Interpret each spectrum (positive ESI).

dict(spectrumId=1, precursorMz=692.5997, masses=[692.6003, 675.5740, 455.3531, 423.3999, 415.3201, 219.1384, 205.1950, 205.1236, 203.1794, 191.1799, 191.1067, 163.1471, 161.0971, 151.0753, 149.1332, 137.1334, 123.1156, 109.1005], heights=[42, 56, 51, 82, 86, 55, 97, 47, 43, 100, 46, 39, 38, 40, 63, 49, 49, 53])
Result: C46H78NO3+; most likely C46H74O3 as [M+NH4]+. No structure assigned. RT = 1073 s.
Chance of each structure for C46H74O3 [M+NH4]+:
  CCCCCCCCC=CCCCCCCCC(=O)Oc1cc2c(c(C)c1C)OC(C)(CCC=C(C)CCC=C(C)CCC=C(C)C)CC2 (in silico): 17%
  CCCCCCCCC=CCCCCCCCC(=O)Oc1cc(C)c2c(c1C)CCC(C)(CCC=C(C)CCC=C(C)CCC=C(C)C)O2 (in silico): 4%
  none of these: 79%

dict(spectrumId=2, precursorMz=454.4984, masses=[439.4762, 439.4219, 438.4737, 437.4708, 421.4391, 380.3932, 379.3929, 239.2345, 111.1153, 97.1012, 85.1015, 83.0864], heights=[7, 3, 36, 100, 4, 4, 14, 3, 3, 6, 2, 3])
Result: Losses from the precursor: NH3 to 437.4708. Tentative composition C30H64NO+. RT = 1076 s

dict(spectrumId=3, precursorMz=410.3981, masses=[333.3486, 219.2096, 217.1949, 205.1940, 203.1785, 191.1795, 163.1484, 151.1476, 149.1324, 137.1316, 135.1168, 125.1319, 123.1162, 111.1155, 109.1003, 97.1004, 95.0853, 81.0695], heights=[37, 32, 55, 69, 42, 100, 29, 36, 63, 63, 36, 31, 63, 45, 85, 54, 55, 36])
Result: Tentative composition C26H52NO2+. RT = 1079 s

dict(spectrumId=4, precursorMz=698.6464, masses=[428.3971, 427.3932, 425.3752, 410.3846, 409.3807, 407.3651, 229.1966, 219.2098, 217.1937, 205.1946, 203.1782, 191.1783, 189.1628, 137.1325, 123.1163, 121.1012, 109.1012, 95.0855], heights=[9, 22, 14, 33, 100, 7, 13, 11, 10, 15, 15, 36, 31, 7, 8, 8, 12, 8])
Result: C46H84NO3+; most likely C46H80O3 as [M+NH4]+. No structure assigned. Likely class: Prenol lipids. RT = 1080 s.
Chance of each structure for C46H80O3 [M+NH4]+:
  C=C(C)C1CCC2(C)CCC3(C)C(CCC4C5(C)C(OC(=O)CCCCCCCCCCCCCCC)CC(O)C(C)(C)C5CCC43C)C12: 8%
  C=C(C)C1CCC2(C)C(OC(=O)CCCCCCCCCCCCCCC)CC3(C)C(CCC4C5(C)CCC(O)C(C)(C)C5CCC43C)C12: 4%
  none of these: 88%

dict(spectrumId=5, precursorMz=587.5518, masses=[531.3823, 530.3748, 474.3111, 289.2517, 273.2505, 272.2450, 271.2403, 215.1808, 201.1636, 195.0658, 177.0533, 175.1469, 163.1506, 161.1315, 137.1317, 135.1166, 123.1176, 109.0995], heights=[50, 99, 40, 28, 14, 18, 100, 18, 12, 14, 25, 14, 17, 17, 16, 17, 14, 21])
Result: Fragments with one fitting formula: 161.1315 C12H17+, 137.1317 C10H17+, 135.1166 C10H15+, 123.1176 C9H15+. No confident formula. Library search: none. RT = 1081 s

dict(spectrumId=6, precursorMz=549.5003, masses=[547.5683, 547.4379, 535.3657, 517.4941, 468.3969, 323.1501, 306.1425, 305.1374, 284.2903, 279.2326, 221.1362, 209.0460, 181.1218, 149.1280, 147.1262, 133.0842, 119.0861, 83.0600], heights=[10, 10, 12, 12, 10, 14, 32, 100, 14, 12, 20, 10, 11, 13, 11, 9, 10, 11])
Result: Fragments with one fitting formula: 119.0861 C9H11+, 83.0600 C4H7N2+. No confident formula. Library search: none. RT = 1095 s

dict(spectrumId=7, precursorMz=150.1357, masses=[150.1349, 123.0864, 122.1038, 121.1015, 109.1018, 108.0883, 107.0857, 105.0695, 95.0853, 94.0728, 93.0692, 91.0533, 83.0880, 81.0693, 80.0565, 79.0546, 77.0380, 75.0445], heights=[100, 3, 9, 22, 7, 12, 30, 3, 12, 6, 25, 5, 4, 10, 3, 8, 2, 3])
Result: No confident formula. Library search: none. RT = 1098 s

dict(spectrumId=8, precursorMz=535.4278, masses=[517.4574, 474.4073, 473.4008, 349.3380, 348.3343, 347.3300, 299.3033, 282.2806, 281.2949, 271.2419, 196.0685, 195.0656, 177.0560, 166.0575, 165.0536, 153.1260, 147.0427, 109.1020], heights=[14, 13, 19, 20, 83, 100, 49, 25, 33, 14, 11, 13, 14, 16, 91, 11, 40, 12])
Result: Fragments with one fitting formula: 109.1020 C8H13+. No confident formula. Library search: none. RT = 1100 s

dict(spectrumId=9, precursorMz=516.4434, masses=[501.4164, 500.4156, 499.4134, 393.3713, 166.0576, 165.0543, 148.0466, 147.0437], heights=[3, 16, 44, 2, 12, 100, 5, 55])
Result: Losses from the precursor: NH3 to 499.4134. C33H58NO3+; most likely C33H54O3 as [M+NH4]+. No structure assigned. RT = 1105 s

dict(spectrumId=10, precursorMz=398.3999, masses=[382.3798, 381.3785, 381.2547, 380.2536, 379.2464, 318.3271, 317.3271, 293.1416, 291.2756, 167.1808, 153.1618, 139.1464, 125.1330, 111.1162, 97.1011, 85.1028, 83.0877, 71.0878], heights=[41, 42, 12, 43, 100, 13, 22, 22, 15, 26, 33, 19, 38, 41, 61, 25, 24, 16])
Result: Peaks explained: 125.1330 C9H17+, 111.1162 C8H15+, 97.1011 C7H13+. Tentative composition C25H52NO2+. RT = 1107 s

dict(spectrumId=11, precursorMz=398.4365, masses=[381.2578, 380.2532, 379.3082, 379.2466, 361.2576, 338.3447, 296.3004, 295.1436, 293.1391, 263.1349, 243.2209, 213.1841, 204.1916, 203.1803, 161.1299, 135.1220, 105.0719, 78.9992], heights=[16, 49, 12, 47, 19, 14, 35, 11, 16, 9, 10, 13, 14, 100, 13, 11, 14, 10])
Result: Tentative composition C26H56NO+. Some main peaks are unassigned, so the spectrum may be mixed. RT = 1126 s

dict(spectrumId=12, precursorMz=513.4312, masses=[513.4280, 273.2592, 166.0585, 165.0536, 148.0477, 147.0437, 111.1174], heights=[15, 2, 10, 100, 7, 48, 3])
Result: Tentative composition C34H57O3+. RT = 1138 s

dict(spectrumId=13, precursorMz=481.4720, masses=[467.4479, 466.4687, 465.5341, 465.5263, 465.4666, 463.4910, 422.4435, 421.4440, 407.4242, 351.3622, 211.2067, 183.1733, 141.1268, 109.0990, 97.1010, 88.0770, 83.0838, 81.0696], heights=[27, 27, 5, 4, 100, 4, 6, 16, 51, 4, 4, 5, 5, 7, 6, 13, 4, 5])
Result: Tentative composition C30H61N2O2+. This ion alone may not settle the call. Some main peaks are unassigned, so the spectrum may be mixed. RT = 1141 s

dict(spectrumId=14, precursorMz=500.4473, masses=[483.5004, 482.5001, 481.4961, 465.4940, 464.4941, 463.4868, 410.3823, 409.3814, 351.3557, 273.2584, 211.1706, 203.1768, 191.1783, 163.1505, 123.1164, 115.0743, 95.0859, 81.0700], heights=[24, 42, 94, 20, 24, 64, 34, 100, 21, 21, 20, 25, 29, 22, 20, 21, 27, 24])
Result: Losses from the precursor: C3H9NO2 to 409.3814. Fragments: 409.3814 C30H49+, 191.1783 C14H23+. Tentative composition C33H58NO2+. Some main peaks are unassigned, so the spectrum may be mixed. RT = 1165 s

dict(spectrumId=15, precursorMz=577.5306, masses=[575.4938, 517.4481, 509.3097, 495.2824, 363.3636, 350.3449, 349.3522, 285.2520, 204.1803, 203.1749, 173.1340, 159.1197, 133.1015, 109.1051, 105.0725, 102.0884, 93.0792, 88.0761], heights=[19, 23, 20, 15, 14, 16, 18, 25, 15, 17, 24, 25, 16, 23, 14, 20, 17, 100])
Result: Fragments with one fitting formula: 133.1015 C10H13+, 88.0761 C4H10NO+. Ranked ion formulas (unconfirmed): C36H69N2O3+ (score 0.12, explains 39%). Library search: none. RT = 1170 s

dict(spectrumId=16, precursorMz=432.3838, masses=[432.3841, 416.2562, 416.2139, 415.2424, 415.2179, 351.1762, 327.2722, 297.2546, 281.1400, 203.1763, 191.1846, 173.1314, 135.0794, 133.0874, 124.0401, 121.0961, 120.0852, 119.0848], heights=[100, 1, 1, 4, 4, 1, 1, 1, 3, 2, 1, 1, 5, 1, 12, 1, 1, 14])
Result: Tentative composition C28H50NO2+. RT = 1171 s

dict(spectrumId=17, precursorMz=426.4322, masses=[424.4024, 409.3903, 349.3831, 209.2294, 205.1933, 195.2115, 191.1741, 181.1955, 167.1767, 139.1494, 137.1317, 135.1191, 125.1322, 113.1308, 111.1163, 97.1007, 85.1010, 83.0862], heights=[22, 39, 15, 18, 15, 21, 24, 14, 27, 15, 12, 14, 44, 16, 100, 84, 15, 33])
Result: Assigned ions: 125.1322 C9H17+, 111.1163 C8H15+, 97.1007 C7H13+, 83.0862 C6H11+. Tentative composition C27H56NO2+. RT = 1181 s

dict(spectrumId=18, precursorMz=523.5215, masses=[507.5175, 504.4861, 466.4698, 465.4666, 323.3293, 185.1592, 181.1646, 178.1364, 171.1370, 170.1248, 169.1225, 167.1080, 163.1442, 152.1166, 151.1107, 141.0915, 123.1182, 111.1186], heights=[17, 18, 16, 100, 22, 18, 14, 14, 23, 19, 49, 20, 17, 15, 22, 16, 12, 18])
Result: Fragments with one fitting formula: 169.1225 C10H17O2+, 141.0915 C8H13O2+. Ranked ion formulas (unconfirmed): C33H67N2O2+ (score 0.36, explains 55%). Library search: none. RT = 1200 s

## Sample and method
Organism or sample type: Euphorbia hirta
Mass spectrometer: Maxis II q-TOF
Preparation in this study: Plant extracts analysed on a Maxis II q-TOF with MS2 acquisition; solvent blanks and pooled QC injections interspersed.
Sample: material: stem
Dataset: Various plant parts
